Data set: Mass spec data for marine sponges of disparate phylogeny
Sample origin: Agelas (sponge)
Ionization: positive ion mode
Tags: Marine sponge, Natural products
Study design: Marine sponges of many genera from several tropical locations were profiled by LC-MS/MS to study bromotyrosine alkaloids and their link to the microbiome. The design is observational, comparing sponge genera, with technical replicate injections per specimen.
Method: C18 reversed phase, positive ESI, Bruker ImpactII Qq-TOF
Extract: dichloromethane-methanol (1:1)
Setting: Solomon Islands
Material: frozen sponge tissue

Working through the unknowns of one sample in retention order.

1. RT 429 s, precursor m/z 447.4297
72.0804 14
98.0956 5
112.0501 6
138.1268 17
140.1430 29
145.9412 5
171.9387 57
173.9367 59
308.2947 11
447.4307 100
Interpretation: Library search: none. No confident formula. Fragments with one fitting formula: 140.1430 C9H18N+, 138.1268 C9H16N+, 112.0501 C4H6N3O+, 98.0956 C6H12N+, 72.0804 C4H10N+.

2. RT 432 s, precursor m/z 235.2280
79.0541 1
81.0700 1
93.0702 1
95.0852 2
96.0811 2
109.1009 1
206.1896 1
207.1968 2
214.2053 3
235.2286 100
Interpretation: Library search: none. No confident formula. Neutral losses: C2H4 to 207.1968.

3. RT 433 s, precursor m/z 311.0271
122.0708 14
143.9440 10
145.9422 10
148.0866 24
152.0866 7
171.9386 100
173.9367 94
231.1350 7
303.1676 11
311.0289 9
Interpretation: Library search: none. No confident formula.

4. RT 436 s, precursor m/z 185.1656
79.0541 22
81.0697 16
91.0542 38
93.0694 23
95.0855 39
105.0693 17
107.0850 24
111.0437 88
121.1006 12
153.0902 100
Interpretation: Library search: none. No confident formula. Fragments with one fitting formula: 95.0855 C7H11+, 81.0697 C6H9+.

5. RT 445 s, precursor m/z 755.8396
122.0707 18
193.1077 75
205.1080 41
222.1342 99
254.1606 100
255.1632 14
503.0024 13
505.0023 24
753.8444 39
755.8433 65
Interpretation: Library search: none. No confident formula. Fragments with one fitting formula: 122.0707 C6H8N3+.

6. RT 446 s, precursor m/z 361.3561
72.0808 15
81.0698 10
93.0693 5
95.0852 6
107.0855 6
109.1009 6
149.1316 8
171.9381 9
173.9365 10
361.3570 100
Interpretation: Likely formula C24H44N2 ([M+H]+, ion C24H45N2+).
Annotated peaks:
- m/z 72.0808 C4H10N+
- m/z 81.0698 C6H9+
- m/z 93.0693 C7H9+
- m/z 95.0852 C7H11+
- m/z 107.0855 C8H11+
- m/z 109.1009 C8H13+
- m/z 149.1316 C11H17+
- m/z 361.3570 precursor

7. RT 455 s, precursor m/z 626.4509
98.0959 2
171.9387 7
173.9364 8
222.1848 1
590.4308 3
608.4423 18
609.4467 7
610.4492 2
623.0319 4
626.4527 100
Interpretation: Ion formula probably C37H60N3O5+.
Annotated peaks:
- m/z 98.0959 C6H12N+
- m/z 222.1848 C14H24NO+
- m/z 590.4308 C37H56N3O3+
- m/z 608.4423 C37H58N3O4+
- m/z 626.4527 precursor

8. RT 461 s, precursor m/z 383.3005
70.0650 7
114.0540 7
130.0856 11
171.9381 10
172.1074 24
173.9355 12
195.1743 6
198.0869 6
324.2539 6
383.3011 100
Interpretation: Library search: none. No confident formula. Fragments with one fitting formula: 172.1074 C7H14N3O2+, 70.0650 C4H8N+. Possible markers: 70.0650 (proline immonium).

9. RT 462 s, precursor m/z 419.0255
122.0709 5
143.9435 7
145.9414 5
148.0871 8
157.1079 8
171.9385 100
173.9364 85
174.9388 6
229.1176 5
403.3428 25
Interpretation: Likely inorganic or metal-containing ion.

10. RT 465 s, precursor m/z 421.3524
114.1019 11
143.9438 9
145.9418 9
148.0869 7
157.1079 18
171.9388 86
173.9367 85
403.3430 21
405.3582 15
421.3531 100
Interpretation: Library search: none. No confident formula. Neutral losses: H2O to 403.3430. Fragments with one fitting formula: 157.1079 C6H13N4O+, 148.0869 C8H10N3+, 114.1019 C5H12N3+.

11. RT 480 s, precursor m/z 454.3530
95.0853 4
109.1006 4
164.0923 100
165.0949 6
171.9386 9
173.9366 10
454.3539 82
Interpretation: Ion formula probably C27H44N5O+.
Annotated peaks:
- m/z 95.0853 C7H11+
- m/z 109.1006 C8H13+
- m/z 164.0923 C7H10N5+
- m/z 454.3539 precursor
Candidates, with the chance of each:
- agelisamine A, CN=c1ncn(C)c2ncn(CC=C(C)CCC3(C)C(C)CCC4(O)C3CCCC4(C)C)c12 as [M+H]+: 0.25
- CC(=CCn1cnc2c1c(=N)[n+](C)cn2C)CCC1(C)C(C)CCC2(O)C1CCCC2(C)C as [M]+: 0.17
- none of these: 0.58

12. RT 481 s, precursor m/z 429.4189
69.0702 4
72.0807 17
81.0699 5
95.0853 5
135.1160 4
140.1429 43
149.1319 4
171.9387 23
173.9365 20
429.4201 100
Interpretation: [M+H]+ of C29H52N2; best candidate, uncertain: CC(C)=CCNCCCCN(CC=C(C)C)CC1C(C)=CCC2C(C)(C)CCCC12C. A better scan would help confirm this.
Annotated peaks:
- m/z 69.0702 C5H9+
- m/z 72.0807 C4H10N+
- m/z 81.0699 C6H9+
- m/z 95.0853 C7H11+
- m/z 135.1160 C10H15+
- m/z 140.1429 C9H18N+
- m/z 149.1319 C11H17+
- m/z 429.4201 precursor
Candidates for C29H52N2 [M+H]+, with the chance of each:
- CC(C)=CCNCCCCN(CC=C(C)C)CC1C(C)=CCC2C(C)(C)CCCC12C: 0.59
- none of these: 0.41

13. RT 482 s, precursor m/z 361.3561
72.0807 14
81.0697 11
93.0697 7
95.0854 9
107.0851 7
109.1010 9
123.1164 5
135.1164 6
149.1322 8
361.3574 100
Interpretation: Likely formula C24H44N2 ([M+H]+, ion C24H45N2+).
Annotated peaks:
- m/z 72.0807 C4H10N+
- m/z 81.0697 C6H9+
- m/z 93.0697 C7H9+
- m/z 95.0854 C7H11+
- m/z 107.0851 C8H11+
- m/z 109.1010 C8H13+
- m/z 123.1164 C9H15+
- m/z 135.1164 C10H15+
- m/z 149.1322 C11H17+
- m/z 361.3574 precursor

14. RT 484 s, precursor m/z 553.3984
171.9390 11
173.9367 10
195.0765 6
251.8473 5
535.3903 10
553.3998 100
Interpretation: The ion is C34H53N2O4+. A better scan would help confirm this.

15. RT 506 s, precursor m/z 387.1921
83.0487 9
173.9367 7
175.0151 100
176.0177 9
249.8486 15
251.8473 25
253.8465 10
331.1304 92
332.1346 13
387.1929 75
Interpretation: Ion formula probably C19H32O6P+.
Annotated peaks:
- m/z 83.0487 C5H7O+
- m/z 175.0151 C6H8O4P+
- m/z 331.1304 C15H24O6P+
- m/z 387.1929 precursor
Candidates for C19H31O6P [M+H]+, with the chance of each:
- CC(C)(C)c1ccc(OP2(=O)OCC(CO)(CO)CO2)c(C(C)(C)C)c1 (in silico): 0.18
- none of these: 0.82

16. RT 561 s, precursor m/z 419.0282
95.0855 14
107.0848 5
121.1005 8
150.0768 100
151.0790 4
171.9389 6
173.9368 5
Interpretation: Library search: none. No confident formula. Fragments with one fitting formula: 121.1005 C9H13+, 107.0848 C8H11+, 95.0855 C7H11+.

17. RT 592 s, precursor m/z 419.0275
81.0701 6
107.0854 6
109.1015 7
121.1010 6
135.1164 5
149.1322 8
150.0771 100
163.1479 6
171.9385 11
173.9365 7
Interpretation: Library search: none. No confident formula. Fragments with one fitting formula: 163.1479 C12H19+, 150.0771 C6H8N5+, 149.1322 C11H17+, 121.1010 C9H13+, 109.1015 C8H13+, 107.0854 C8H11+, 81.0701 C6H9+.

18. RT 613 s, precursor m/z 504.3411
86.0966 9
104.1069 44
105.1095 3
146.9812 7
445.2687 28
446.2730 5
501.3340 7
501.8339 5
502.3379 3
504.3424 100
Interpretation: Tentatively the lipid LPC O-16:0 (C24H52NO6P, [M+Na]+).
Annotated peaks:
- m/z 86.0966 C5H12N+
- m/z 104.1069 C5H14NO+
- m/z 146.9812 C2H5NaO4P+
- m/z 445.2687 C21H43NaO6P+

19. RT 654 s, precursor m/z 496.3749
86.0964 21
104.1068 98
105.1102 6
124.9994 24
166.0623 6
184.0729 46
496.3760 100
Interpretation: Probably LPC O-17:0, C25H54NO6P, as [M+H]+.
Annotated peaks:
- m/z 86.0964 C5H12N+
- m/z 104.1068 C5H14NO+
- m/z 124.9994 C2H6O4P+
- m/z 166.0623 C5H13NO3P+
- m/z 184.0729 C5H15NO4P+
- m/z 496.3760 precursor

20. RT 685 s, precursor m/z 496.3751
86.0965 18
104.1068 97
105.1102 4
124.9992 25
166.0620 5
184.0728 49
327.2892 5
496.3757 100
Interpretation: Probably LPC O-17:0, C25H54NO6P, as [M+H]+.
Annotated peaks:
- m/z 86.0965 C5H12N+
- m/z 104.1068 C5H14NO+
- m/z 124.9992 C2H6O4P+
- m/z 166.0620 C5H13NO3P+
- m/z 184.0728 C5H15NO4P+
- m/z 327.2892 C20H39O3+
- m/z 496.3757 precursor

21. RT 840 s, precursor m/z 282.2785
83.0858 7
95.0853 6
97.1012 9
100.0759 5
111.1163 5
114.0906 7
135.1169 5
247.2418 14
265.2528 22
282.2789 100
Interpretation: Tentatively the lipid FA 18:1 amide (C18H35NO, [M+H]+).
Annotated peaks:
- m/z 83.0858 C6H11+
- m/z 95.0853 C7H11+
- m/z 97.1012 C7H13+
- m/z 100.0759 C5H10NO+
- m/z 111.1163 C8H15+
- m/z 114.0906 C6H12NO+
- m/z 135.1169 C10H15+
- m/z 247.2418 C18H31+
- m/z 265.2528 C18H33O+
- m/z 282.2789 precursor

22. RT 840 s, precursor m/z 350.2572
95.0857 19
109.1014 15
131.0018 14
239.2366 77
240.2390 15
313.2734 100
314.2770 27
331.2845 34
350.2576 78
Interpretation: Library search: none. No confident formula. Fragments with one fitting formula: 109.1014 C8H13+, 95.0857 C7H11+.

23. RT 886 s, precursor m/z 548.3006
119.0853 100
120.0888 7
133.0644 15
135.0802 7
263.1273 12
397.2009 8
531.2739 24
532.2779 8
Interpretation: Likely formula C33H38O6 ([M+NH4]+, ion C33H42NO6+). A better scan would help confirm this.
Annotated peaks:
- m/z 119.0853 C9H11+
- m/z 133.0644 C9H9O+
- m/z 135.0802 C9H11O+
- m/z 263.1273 C15H19O4+
- m/z 397.2009 C24H29O5+
- m/z 531.2739 C33H39O6+

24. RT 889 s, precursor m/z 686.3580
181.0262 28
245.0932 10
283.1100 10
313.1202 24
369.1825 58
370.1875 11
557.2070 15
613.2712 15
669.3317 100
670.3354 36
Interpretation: Likely formula C34H54O9P2 ([M+NH4]+, ion C34H58NO9P2+).
Annotated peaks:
- m/z 181.0262 C5H10O5P+
- m/z 245.0932 C11H18O4P+
- m/z 283.1100 C14H20O4P+
- m/z 313.1202 C15H22O5P+
- m/z 369.1825 C19H30O5P+
- m/z 557.2070 C26H39O9P2+
- m/z 669.3317 C34H55O9P2+

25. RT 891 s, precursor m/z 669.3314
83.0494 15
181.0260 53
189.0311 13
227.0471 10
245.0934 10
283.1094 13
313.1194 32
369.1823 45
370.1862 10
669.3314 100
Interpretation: Ion formula probably C34H55O9P2+.
Annotated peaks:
- m/z 83.0494 C5H7O+
- m/z 181.0260 C5H10O5P+
- m/z 189.0311 C7H10O4P+
- m/z 227.0471 C10H12O4P+
- m/z 245.0934 C11H18O4P+
- m/z 283.1094 C14H20O4P+
- m/z 313.1194 C15H22O5P+
- m/z 369.1823 C19H30O5P+
- m/z 669.3314 precursor

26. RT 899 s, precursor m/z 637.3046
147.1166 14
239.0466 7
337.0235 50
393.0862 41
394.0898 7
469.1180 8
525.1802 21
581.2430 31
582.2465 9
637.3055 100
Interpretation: Ion formula probably C33H51O8P2+.
Annotated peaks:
- m/z 147.1166 C11H15+
- m/z 239.0466 C11H12O4P+
- m/z 337.0235 C11H15O8P2+
- m/z 393.0862 C15H23O8P2+
- m/z 469.1180 C21H27O8P2+
- m/z 525.1802 C25H35O8P2+
- m/z 581.2430 C29H43O8P2+
- m/z 637.3055 precursor
Candidates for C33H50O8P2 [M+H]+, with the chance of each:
- CC(C)(C)c1ccc(OP2(=O)OCC3(CO2)COP(=O)(Oc2ccc(C(C)(C)C)cc2C(C)(C)C)OC3)c(C(C)(C)C)c1: 0.47
- none of these: 0.53

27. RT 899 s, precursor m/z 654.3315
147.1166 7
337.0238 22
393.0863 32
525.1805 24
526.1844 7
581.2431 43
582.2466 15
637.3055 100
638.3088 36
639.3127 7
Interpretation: Ion formula probably C33H54NO8P2+. This spectrum alone may not be enough to confirm it.
Annotated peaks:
- m/z 147.1166 C11H15+
- m/z 337.0238 C11H15O8P2+
- m/z 393.0863 C15H23O8P2+
- m/z 525.1805 C25H35O8P2+
- m/z 581.2431 C29H43O8P2+
- m/z 637.3055 C33H51O8P2+
Candidates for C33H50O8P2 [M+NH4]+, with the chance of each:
- CC(C)(C)c1ccc(OP2(=O)OCC3(CO2)COP(=O)(Oc2ccc(C(C)(C)C)cc2C(C)(C)C)OC3)c(C(C)(C)C)c1: 0.30
- none of these: 0.70

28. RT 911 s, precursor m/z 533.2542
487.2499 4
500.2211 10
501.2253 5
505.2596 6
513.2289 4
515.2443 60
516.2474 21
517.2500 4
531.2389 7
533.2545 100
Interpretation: Ion formula probably C33H33N4O3+.
Annotated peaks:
- m/z 487.2499 C32H31N4O+
- m/z 500.2211 C32H28N4O2+•
- m/z 505.2596 C32H33N4O2+
- m/z 515.2443 C33H31N4O2+
- m/z 533.2545 precursor

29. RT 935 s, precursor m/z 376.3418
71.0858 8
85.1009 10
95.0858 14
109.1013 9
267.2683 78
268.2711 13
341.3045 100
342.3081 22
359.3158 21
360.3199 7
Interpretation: Probably MG 18:0, C21H42O4, as [M+NH4]+.
Annotated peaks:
- m/z 71.0858 C5H11+
- m/z 85.1009 C6H13+
- m/z 95.0858 C7H11+
- m/z 109.1013 C8H13+
- m/z 267.2683 C18H35O+
- m/z 341.3045 C21H41O3+
- m/z 359.3158 C21H43O4+

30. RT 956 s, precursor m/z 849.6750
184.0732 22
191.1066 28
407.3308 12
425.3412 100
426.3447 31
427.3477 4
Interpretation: Ion formula probably C58H89O4+. Class: Steroids and steroid derivatives.
Annotated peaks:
- m/z 184.0732 C9H12O4+•
- m/z 191.1066 C12H15O2+
- m/z 407.3308 C29H43O+
- m/z 425.3412 C29H45O2+

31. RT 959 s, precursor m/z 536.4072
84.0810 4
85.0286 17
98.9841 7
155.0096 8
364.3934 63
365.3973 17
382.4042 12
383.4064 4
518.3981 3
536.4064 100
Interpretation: Tentatively the lipid LPE O-23:1 (C28H58NO6P, [M+H]+).
Annotated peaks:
- m/z 84.0810 C5H10N+
- m/z 85.0286 C4H5O2+
- m/z 98.9841 H4O4P+
- m/z 155.0096 C3H8O5P+
- m/z 364.3934 C25H50N+
- m/z 382.4042 C25H52NO+
- m/z 518.3981 C28H57NO5P+
- m/z 536.4064 precursor

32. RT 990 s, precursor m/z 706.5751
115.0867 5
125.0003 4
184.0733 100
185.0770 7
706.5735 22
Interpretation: Likely formula C39H80NO7P ([M+H]+, ion C39H81NO7P+). Class: Glycerophospholipids.
Annotated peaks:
- m/z 125.0003 C2H6O4P+
- m/z 184.0733 C5H15NO4P+
- m/z 706.5735 precursor

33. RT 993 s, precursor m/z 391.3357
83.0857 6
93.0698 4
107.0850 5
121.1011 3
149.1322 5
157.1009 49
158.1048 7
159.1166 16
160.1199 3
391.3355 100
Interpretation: Ion formula probably C29H43+. This ion alone may not settle the call.
Annotated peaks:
- m/z 83.0857 C6H11+
- m/z 93.0698 C7H9+
- m/z 107.0850 C8H11+
- m/z 121.1011 C9H13+
- m/z 149.1322 C11H17+
- m/z 157.1009 C12H13+
- m/z 159.1166 C12H15+
- m/z 391.3355 precursor

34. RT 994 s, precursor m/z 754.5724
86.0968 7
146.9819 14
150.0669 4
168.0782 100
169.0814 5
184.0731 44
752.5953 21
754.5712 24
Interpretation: Ion formula probably C43H81NO7P+.
Annotated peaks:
- m/z 86.0968 C5H12N+
- m/z 168.0782 C5H15NO3P+
- m/z 184.0731 C5H15NO4P+
- m/z 754.5712 precursor
